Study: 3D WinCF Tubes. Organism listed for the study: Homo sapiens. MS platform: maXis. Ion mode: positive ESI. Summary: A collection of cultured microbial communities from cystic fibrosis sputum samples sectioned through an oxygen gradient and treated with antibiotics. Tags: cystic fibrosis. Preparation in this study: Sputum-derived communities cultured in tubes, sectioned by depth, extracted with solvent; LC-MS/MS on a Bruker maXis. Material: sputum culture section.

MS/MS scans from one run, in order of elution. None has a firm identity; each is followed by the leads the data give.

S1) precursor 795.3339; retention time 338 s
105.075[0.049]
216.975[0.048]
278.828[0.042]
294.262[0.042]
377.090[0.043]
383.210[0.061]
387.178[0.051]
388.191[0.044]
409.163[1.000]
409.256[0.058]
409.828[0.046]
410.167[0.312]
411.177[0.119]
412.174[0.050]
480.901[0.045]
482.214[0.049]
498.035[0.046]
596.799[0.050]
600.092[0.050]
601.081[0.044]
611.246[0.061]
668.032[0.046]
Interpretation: Best ion formula, uncertain: C44H52NaO12+. This ion alone may not settle the call.

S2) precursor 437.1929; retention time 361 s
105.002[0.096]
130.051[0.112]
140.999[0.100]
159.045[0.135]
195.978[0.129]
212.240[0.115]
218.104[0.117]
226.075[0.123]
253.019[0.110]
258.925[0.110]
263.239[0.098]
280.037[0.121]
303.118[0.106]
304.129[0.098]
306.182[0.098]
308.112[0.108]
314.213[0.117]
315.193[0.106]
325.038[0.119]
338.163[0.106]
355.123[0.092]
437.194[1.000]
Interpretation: Best ion formula, uncertain: C24H30NaO6+. A better scan would help confirm this.

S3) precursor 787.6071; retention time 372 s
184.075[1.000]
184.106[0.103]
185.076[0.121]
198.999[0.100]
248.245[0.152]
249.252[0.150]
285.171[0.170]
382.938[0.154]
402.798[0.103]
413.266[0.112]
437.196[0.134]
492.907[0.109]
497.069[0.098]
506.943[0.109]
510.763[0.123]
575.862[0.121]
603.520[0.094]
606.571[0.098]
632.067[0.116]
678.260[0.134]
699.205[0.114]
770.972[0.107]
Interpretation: Best ion formula, uncertain: C44H85NO8P+. What was isolated is the M+1 isotope of that ion.

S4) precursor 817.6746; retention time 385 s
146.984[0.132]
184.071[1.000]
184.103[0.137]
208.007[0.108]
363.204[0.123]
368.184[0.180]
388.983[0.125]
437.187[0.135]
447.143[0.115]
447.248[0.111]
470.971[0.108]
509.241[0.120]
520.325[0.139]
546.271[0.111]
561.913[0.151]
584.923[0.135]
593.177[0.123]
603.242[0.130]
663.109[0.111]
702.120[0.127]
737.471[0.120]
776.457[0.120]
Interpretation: Best ion formula, uncertain: C46H94N2O7P+. A better scan would help confirm this.

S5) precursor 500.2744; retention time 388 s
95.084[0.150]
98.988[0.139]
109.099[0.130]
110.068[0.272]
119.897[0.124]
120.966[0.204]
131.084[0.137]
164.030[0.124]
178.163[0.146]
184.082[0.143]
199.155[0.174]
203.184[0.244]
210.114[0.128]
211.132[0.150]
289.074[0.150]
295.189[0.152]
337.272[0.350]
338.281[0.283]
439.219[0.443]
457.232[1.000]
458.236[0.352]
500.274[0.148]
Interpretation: Tentatively the lipid LPE 18:2 (C23H44NO7P, [M+Na]+).
Fragment ions: 500.274 C23H44NNaO7P+ precursor | 457.232 C21H39NaO7P+ (C2H5N lost) | 439.219 C21H37NaO6P+ (C2H7NO lost) | 211.132 C12H19O3+ | 131.084 C10H11+

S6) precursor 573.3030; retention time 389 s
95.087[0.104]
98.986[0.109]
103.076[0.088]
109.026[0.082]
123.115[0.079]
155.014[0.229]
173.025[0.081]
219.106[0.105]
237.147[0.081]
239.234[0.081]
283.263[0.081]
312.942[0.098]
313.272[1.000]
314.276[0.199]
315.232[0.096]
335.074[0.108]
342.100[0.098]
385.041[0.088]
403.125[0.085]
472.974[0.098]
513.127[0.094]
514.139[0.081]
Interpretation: Probably LPI 16:0, C25H49O12P, as [M+H]+.
Fragment ions: 335.074 C9H20O11P+ | 315.232 C21H31O2+ | 313.272 C19H37O3+ | 283.263 C18H35O2+ | 239.234 C16H31O+ | 237.147 C14H21O3+ | 103.076 C5H11O2+

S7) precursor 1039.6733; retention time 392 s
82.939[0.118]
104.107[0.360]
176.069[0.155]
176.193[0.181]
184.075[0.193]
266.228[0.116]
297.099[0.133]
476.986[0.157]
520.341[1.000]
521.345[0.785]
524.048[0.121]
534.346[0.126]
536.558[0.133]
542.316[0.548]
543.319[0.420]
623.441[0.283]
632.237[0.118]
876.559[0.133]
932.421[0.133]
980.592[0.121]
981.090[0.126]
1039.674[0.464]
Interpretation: Best ion formula, uncertain: C52H101N2O14P2+. This ion alone may not settle the call. Some main peaks are unassigned, so the spectrum may be mixed.

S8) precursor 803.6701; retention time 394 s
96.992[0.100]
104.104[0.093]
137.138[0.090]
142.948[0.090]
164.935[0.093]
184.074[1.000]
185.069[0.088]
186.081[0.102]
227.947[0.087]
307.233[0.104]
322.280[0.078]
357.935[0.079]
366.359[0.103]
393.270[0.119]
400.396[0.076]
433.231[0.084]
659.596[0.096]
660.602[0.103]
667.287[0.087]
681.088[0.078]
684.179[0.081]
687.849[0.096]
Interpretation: Best ion formula, uncertain: C45H92N2O7P+.
Fragment ions: 660.602 C39H83NO4P+ (C6H9NO3 lost) | 400.396 C28H50N+ | 96.992 C4HO3+
